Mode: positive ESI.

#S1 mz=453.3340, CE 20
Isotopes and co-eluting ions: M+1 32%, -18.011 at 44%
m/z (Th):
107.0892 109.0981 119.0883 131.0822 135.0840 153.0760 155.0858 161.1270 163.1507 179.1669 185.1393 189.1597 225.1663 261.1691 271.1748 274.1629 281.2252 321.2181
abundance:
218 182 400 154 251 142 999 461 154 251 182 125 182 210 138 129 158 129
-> Ion formula probably C30H45O3+. This spectrum alone may not be enough to confirm it. Some main peaks are unassigned, so the spectrum may be mixed. RT = 2.7 min

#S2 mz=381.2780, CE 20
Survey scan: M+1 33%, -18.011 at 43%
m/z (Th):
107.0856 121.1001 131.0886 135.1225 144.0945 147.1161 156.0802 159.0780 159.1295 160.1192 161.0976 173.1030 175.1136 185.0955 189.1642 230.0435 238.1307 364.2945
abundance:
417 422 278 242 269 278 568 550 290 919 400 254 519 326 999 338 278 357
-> Low-mass fragments fit 156.0802 C11H10N+, 107.0856 C8H11+. No formula scored well. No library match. RT = 2.9 min

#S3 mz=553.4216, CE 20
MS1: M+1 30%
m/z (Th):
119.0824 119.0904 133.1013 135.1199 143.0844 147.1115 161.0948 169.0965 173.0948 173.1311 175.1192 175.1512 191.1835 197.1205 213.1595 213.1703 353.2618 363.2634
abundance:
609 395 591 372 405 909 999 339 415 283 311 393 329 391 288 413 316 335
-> Low-mass fragments fit 133.1013 C10H13+. No formula scored well. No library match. RT = 2.9 min

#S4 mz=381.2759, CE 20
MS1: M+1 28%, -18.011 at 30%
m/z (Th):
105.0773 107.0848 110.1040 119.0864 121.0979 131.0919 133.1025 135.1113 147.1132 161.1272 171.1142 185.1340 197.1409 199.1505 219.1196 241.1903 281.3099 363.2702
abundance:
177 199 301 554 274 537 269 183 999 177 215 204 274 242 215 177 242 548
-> Low-mass fragments fit 119.0864 C9H11+. No formula scored well. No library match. RT = 2.7 min

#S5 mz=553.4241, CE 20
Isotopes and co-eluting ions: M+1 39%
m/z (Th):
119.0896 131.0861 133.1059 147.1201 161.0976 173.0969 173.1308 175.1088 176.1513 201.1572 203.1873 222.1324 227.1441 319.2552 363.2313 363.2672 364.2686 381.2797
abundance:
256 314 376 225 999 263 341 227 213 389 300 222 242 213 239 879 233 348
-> Ion formula probably C36H57O4+. Some main peaks are unassigned, so the spectrum may be mixed. RT = 2.9 min

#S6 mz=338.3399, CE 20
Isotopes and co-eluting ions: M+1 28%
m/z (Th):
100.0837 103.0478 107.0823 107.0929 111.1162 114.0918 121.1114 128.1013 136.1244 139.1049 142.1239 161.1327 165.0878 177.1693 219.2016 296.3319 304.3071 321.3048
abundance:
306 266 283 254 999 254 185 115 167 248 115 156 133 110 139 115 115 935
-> Ion formula probably C22H44NO+. Some main peaks are unassigned, so the spectrum may be mixed. RT = 3.3 min

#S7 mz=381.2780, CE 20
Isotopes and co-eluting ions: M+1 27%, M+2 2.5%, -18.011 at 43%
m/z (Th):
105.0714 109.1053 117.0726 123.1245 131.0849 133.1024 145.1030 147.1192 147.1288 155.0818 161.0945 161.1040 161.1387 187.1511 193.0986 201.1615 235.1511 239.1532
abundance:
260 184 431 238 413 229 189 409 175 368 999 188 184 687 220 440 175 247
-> Ion formula probably C26H37O2+. This spectrum alone may not be enough to confirm it. Some main peaks are unassigned, so the spectrum may be mixed. RT = 2.9 min

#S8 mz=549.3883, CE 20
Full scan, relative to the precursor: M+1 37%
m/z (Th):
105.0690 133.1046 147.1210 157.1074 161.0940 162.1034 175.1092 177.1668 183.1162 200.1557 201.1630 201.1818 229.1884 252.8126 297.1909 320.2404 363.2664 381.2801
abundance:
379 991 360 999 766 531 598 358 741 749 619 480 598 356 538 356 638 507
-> No formula scored well. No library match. RT = 2.7 min

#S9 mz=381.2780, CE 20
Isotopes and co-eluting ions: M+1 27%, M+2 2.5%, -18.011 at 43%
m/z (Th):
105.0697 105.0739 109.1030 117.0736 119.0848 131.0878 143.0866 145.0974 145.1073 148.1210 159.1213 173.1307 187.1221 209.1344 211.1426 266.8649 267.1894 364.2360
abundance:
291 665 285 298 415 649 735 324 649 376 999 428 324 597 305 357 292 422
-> Ion formula probably C26H37O2+. This spectrum alone may not be enough to confirm it. Some main peaks are unassigned, so the spectrum may be mixed. RT = 2.9 min

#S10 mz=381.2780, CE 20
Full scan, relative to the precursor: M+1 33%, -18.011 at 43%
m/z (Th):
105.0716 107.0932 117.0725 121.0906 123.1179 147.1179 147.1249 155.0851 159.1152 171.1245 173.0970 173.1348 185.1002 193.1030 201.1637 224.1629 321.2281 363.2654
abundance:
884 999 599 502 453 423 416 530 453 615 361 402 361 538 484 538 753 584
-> Low-mass fragments fit 155.0851 C12H11+, 147.1249 C5H15N4O+, 147.1179 C11H15+, 123.1179 C9H15+. No formula scored well. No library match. RT = 2.9 min

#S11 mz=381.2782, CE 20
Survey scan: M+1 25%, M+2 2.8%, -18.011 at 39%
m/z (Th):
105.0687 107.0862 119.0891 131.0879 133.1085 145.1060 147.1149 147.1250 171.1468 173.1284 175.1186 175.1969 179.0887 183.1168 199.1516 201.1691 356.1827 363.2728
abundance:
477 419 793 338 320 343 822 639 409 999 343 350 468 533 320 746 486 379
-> Low-mass fragments fit 147.1250 C5H15N4O+, 107.0862 C8H11+. No formula scored well. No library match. RT = 2.9 min

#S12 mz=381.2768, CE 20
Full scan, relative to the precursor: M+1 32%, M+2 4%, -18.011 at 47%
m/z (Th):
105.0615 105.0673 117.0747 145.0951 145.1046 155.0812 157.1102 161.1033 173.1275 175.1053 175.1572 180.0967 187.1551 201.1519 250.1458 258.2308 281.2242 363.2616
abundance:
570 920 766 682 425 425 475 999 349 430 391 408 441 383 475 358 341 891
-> No formula scored well. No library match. RT = 2.9 min

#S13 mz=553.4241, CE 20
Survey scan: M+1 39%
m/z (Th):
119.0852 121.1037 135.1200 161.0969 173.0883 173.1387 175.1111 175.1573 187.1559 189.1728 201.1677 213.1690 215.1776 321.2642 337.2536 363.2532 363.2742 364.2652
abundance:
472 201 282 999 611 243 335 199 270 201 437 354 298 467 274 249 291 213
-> Low-mass fragments fit 173.1387 C7H17N4O+, 119.0852 C9H11+. No formula scored well. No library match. RT = 2.9 min

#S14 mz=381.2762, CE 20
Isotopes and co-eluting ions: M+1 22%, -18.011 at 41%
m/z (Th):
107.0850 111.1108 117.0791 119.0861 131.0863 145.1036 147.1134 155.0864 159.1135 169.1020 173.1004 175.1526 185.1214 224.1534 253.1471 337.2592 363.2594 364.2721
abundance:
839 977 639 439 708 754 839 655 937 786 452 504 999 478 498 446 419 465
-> Low-mass fragments fit 169.1020 C13H13+, 155.0864 C12H11+, 131.0863 C10H11+, 119.0861 C9H11+, 107.0850 C8H11+. No formula scored well. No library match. RT = 2.9 min

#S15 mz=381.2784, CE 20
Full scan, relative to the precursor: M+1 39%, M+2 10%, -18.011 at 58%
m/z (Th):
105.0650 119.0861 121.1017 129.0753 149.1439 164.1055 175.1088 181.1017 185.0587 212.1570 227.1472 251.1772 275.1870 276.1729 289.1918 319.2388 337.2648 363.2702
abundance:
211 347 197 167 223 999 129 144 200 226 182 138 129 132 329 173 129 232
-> Neutral losses: H2O to 363.2702. Low-mass fragments fit 121.1017 C9H13+, 119.0861 C9H11+, 105.0650 C3H9N2O2+. No formula scored well. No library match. RT = 2.9 min

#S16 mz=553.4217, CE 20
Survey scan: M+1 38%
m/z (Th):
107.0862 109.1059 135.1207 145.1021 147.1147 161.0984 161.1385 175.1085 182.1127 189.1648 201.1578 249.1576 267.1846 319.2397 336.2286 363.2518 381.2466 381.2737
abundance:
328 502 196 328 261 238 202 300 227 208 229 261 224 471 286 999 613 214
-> Low-mass fragments fit 145.1021 C11H13+, 107.0862 C8H11+. No formula scored well. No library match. RT = 2.9 min

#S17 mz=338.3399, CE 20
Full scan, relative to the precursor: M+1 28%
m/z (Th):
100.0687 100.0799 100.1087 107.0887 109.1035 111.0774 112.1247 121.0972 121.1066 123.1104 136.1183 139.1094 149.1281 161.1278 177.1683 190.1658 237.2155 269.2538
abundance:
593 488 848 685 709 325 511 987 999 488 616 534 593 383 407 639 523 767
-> Composition C22H44NO+; not identified further. This scan alone may not settle the call. Some main peaks are unassigned, so the spectrum may be mixed. RT = 3.3 min

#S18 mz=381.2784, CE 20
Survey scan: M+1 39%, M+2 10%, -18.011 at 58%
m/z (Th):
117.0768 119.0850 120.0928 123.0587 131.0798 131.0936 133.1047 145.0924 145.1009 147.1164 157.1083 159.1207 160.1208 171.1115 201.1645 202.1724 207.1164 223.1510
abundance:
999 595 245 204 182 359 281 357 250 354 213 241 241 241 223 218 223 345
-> Low-mass fragments fit 147.1164 C11H15+, 145.1009 C11H13+, 119.0850 C9H11+. No formula scored well. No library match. RT = 2.8 min

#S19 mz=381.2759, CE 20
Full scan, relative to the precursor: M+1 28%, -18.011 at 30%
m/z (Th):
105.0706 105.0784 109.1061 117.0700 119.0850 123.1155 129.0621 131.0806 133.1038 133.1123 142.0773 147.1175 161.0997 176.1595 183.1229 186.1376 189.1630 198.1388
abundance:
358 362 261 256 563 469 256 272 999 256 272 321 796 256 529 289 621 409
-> Low-mass fragments fit 147.1175 C11H15+, 131.0806 C5H11N2O2+, 119.0850 C9H11+, 117.0700 C9H9+, 105.0706 C8H9+. No formula scored well. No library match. RT = 2.7 min

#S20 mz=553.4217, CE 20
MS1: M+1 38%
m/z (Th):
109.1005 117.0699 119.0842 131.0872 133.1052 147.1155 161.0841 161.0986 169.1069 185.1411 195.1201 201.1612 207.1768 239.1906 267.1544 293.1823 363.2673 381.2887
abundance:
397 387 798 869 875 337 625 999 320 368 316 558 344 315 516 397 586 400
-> Low-mass fragments fit 117.0699 C9H9+, 109.1005 C8H13+. No formula scored well. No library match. RT = 2.9 min

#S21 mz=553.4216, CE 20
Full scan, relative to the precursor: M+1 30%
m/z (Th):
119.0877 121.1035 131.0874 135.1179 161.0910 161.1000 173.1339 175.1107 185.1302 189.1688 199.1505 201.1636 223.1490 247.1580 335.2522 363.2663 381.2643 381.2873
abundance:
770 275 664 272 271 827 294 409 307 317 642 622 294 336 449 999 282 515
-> Low-mass fragments fit 161.0910 C6H13N2O3+, 135.1179 C10H15+. No formula scored well. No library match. RT = 2.9 min

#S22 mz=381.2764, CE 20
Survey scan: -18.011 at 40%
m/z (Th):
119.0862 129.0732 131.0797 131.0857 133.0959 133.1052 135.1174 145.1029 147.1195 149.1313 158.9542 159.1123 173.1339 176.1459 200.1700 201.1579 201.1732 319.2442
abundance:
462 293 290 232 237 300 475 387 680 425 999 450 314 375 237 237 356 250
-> Low-mass fragments fit 135.1174 C10H15+, 131.0857 C10H11+, 119.0862 C9H11+. No formula scored well. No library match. RT = 2.8 min

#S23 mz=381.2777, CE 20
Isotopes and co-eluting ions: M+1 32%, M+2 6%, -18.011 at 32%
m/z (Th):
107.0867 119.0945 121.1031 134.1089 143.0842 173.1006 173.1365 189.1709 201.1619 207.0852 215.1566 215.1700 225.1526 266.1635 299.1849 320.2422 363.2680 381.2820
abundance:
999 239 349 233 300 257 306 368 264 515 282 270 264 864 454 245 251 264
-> Neutral losses: H2O to 363.2680. No formula scored well. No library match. RT = 2.7 min

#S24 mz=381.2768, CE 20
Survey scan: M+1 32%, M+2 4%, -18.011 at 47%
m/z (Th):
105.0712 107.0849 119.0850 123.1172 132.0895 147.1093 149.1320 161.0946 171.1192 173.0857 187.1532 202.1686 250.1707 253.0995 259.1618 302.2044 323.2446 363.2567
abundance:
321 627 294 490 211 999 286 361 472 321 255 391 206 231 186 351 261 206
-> Low-mass fragments fit 149.1320 C11H17+, 123.1172 C9H15+, 119.0850 C9H11+, 107.0849 C8H11+. No formula scored well. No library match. RT = 2.9 min

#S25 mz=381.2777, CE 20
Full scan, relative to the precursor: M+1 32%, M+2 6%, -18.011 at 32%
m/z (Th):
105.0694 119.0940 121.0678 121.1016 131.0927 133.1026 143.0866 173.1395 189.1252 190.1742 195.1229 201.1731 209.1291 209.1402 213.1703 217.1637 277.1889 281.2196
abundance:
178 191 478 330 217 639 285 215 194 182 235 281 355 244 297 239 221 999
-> Low-mass fragments fit 143.0866 C11H11+, 121.1016 C9H13+, 105.0694 C8H9+. No formula scored well. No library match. RT = 2.7 min

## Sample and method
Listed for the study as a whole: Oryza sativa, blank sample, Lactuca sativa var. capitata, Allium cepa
MS platform: Waters Xevo G2 Q-Tof
This injection: tissue: pericarp; organism: Citrus sphaerocarpa; biomaterial provider: Hoshi University
Dataset: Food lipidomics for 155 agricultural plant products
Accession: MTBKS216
